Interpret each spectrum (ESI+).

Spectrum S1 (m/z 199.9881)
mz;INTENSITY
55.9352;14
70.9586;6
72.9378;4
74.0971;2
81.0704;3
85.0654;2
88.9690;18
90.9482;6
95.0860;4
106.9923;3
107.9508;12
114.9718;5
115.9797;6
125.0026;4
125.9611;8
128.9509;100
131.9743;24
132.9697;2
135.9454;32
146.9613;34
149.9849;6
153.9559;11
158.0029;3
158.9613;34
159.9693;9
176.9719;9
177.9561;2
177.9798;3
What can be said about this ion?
Likely inorganic or metal-containing ion. (p = 0.80). RT = 3.8 min

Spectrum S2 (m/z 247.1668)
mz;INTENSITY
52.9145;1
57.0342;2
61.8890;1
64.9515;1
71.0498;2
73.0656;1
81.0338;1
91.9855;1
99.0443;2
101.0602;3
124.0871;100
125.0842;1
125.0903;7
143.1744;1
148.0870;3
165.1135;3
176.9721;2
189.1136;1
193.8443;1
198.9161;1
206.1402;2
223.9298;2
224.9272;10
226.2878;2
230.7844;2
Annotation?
Tentative composition C12H19N6+. (p = 0.57). RT = 3.8 min.
Peak formulas, by exact mass: m/z 124.0871 C6H10N3+

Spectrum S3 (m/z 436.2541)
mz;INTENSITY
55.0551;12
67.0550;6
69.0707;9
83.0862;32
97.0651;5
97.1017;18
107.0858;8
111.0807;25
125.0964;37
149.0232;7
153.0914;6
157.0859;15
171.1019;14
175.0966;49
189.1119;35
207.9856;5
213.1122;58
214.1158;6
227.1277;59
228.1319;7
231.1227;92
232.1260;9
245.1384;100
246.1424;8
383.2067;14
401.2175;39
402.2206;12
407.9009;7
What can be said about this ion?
Tentative composition C20H38NO9+. RT = 3.8 min.
Peak formulas, by exact mass: m/z 401.2175 C20H33O8+ (loss of H2O + NH3); m/z 383.2067 C20H31O7+ (loss of 2 H2O + NH3); m/z 245.1384 C12H21O5+; m/z 231.1227 C11H19O5+; m/z 227.1277 C12H19O4+; m/z 213.1122 C11H17O4+; m/z 189.1119 C9H17O4+; m/z 175.0966 C8H15O4+; m/z 171.1019 C9H15O3+; m/z 157.0859 C8H13O3+; m/z 153.0914 C9H13O2+; m/z 149.0232 C8H5O3+; m/z 125.0964 C8H13O+; m/z 111.0807 C7H11O+; m/z 107.0858 C8H11+; m/z 97.1017 C7H13+; m/z 97.0651 C6H9O+; m/z 83.0862 C6H11+; m/z 69.0707 C5H9+; m/z 67.0550 C5H7+; m/z 55.0551 C4H7+

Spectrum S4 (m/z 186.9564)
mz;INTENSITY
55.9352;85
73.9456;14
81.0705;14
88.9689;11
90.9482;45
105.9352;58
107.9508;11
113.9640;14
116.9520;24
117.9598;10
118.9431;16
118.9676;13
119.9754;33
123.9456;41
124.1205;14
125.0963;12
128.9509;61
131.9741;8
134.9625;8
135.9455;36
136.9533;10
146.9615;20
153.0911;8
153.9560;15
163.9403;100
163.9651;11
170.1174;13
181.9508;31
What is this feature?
Likely inorganic or metal-containing ion. (p = 0.80). RT = 3.8 min

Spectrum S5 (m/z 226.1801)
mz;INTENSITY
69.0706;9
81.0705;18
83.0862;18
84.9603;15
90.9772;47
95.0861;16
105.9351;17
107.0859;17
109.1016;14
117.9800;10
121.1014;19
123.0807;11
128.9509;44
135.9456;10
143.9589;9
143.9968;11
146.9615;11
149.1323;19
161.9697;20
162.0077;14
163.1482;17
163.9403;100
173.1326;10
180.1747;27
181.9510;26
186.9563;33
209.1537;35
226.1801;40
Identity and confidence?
Composition C13H24NO2+; not identified further. This scan alone may not settle the call. Much of the strong signal is not assigned to this ion. RT = 3.8 min

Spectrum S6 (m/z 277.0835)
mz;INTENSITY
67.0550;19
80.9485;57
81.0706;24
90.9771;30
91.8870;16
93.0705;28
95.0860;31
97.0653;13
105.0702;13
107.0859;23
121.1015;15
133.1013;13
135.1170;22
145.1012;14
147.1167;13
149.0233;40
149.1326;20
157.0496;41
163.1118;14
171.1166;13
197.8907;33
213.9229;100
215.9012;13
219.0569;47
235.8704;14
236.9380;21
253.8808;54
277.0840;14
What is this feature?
Tentative composition C13H18KO4+. This ion alone may not settle the call. RT = 3.8 min

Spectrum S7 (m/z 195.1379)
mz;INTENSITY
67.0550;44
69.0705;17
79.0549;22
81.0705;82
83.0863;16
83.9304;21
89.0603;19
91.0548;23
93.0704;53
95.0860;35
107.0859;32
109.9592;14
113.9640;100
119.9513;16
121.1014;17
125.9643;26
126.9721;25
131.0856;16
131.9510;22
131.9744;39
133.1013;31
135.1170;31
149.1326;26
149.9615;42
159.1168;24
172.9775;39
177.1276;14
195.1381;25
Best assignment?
Composition C12H19O2+; not identified further. (p = 1.00). RT = 3.9 min.
Peak formulas, by exact mass: m/z 195.1381 C12H19O2+ (precursor); m/z 177.1276 C12H17O+ (loss of H2O); m/z 159.1168 C12H15+ (loss of 2 H2O); m/z 149.1326 C11H17+ (loss of CH2O2); m/z 135.1170 C10H15+ (loss of C2H4O2); m/z 133.1013 C10H13+ (loss of C2H6O2); m/z 131.0856 C10H11+ (loss of C2H8O2); m/z 121.1014 C9H13+ (loss of C3H6O2); m/z 107.0859 C8H11+ (loss of C4H8O2); m/z 95.0860 C7H11+; m/z 93.0704 C7H9+; m/z 91.0548 C7H7+; m/z 83.0863 C6H11+; m/z 81.0705 C6H9+; m/z 79.0549 C6H7+; m/z 69.0705 C5H9+; m/z 67.0550 C5H7+

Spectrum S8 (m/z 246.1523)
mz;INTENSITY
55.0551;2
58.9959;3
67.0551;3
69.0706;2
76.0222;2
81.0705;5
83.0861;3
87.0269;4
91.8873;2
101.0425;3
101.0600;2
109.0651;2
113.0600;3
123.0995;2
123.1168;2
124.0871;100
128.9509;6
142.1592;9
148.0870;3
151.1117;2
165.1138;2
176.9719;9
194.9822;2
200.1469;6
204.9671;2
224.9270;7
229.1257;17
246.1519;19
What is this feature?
Composition C12H24NO2S+; not identified further. RT = 3.9 min

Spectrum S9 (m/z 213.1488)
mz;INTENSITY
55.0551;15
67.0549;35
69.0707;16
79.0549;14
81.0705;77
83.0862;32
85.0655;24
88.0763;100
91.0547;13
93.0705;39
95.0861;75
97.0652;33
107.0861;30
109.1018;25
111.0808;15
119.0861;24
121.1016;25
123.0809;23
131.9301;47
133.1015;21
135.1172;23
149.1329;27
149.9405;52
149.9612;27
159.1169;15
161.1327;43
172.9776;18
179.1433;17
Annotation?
Composition C12H21O3+; not identified further. (p = 1.00). RT = 3.9 min.
Peak formulas, by exact mass: m/z 159.1169 C12H15+ (loss of 3 H2O); m/z 149.1329 C11H17+ (loss of CH2O2 + H2O); m/z 135.1172 C10H15+ (loss of C2H6O3); m/z 133.1015 C10H13+ (loss of C2H8O3); m/z 123.0809 C8H11O+ (loss of C4H10O2); m/z 121.1016 C9H13+ (loss of C3H8O3); m/z 119.0861 C9H11+ (loss of C3H10O3); m/z 111.0808 C7H11O+; m/z 109.1018 C8H13+; m/z 107.0861 C8H11+; m/z 97.0652 C6H9O+; m/z 95.0861 C7H11+; m/z 93.0705 C7H9+; m/z 91.0547 C7H7+; m/z 85.0655 C5H9O+; m/z 83.0862 C6H11+; m/z 81.0705 C6H9+; m/z 79.0549 C6H7+; m/z 69.0707 C5H9+; m/z 67.0549 C5H7+; m/z 55.0551 C4H7+

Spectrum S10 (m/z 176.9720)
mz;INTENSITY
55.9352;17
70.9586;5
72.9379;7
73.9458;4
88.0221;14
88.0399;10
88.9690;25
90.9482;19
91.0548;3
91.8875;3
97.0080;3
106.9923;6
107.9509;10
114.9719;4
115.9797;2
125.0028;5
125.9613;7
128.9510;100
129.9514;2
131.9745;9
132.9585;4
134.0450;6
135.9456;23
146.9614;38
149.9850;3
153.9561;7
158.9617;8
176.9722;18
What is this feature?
Likely inorganic or metal-containing ion. (p = 0.80). RT = 3.9 min

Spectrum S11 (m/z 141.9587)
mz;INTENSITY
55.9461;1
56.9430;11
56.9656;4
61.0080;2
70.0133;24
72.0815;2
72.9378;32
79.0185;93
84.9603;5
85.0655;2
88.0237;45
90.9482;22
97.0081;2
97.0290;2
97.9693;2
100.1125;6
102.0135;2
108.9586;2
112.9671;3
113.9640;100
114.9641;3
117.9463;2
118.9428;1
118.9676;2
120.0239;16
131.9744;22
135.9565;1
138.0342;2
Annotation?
Likely inorganic or metal-containing ion. (p = 0.80). RT = 3.9 min

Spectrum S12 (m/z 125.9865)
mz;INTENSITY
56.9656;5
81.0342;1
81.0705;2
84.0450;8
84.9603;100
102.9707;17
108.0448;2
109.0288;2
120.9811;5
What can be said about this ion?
Likely calcium adduct ion: CaC3H4NO2+. (p = 0.65). RT = 3.9 min

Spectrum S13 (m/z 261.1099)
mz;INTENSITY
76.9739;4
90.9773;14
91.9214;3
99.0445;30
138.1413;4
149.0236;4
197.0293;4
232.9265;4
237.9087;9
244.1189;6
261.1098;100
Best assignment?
Composition C13H18NaO4+; not identified further. This ion alone may not settle the call. RT = 3.9 min

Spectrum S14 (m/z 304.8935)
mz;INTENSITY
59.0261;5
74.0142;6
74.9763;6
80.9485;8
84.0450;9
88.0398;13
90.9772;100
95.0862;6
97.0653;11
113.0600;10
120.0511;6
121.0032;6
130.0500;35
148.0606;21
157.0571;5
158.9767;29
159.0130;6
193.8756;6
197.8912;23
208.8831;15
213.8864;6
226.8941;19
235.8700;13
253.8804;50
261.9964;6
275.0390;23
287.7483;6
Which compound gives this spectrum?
Likely inorganic or metal-containing ion. This scan alone may not settle the call. (p = 0.78). RT = 4.0 min

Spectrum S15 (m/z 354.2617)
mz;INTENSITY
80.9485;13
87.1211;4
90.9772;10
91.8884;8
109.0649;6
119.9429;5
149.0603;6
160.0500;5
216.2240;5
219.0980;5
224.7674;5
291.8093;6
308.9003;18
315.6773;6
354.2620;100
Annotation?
Composition C18H37NNaO4+; not identified further. This ion alone may not settle the call. RT = 4.0 min

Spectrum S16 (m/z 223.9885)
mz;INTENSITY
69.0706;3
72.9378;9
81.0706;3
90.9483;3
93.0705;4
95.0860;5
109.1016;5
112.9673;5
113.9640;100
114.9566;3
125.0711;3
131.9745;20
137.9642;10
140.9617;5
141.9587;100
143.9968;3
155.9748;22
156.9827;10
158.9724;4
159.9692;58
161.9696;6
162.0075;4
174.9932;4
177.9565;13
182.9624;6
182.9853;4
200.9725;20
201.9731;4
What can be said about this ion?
Likely inorganic or metal-containing ion. (p = 0.80). RT = 4.0 min

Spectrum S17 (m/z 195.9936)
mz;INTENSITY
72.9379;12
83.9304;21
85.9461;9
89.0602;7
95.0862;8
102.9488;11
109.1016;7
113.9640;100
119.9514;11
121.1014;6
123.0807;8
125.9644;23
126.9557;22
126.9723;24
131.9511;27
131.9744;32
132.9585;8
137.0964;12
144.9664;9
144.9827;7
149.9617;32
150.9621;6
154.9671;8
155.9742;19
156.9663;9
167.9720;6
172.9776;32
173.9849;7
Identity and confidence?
Likely inorganic or metal-containing ion. (p = 0.80). RT = 4.0 min

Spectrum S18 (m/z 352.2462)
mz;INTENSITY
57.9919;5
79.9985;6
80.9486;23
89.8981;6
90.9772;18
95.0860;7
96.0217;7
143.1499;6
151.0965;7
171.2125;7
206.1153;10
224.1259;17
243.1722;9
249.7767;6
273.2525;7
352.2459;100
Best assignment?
Tentative composition C18H35NNaO4+. This ion alone may not settle the call. RT = 4.0 min

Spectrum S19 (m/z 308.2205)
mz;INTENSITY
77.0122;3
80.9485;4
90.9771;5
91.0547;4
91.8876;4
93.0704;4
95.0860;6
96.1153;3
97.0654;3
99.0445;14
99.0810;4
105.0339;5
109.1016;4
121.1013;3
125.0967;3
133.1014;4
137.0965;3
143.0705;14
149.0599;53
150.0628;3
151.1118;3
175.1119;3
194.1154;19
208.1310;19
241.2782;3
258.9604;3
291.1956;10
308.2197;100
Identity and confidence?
Tentative composition C16H31NNaO3+. This scan alone may not settle the call. (p = 0.80). RT = 4.1 min.
Candidates for C16H31NO3 [M+Na]+, with the chance of each: Gly-C14:0, CCCCCCCCCCCCCC(=O)NCC(=O)O (13%); not listed (87%)
Peak formulas, by exact mass: m/z 308.2197 C16H31NNaO3+ (precursor); m/z 208.1310 C10H19NNaO2+; m/z 194.1154 C9H17NNaO2+; m/z 151.1118 C10H15O+; m/z 143.0705 C7H11O3+; m/z 137.0965 C9H13O+; m/z 133.1014 C10H13+; m/z 125.0967 C8H13O+; m/z 121.1013 C9H13+; m/z 109.1016 C8H13+; m/z 105.0339 C7H5O+; m/z 99.0810 C6H11O+; m/z 99.0445 C5H7O2+; m/z 97.0654 C6H9O+; m/z 95.0860 C7H11+; m/z 93.0704 C7H9+; m/z 91.0547 C7H7+

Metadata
Sample origin: Homo sapiens
MS platform: Q Exactive
Study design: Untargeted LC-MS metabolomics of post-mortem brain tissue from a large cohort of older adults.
Material: brain tissue
Data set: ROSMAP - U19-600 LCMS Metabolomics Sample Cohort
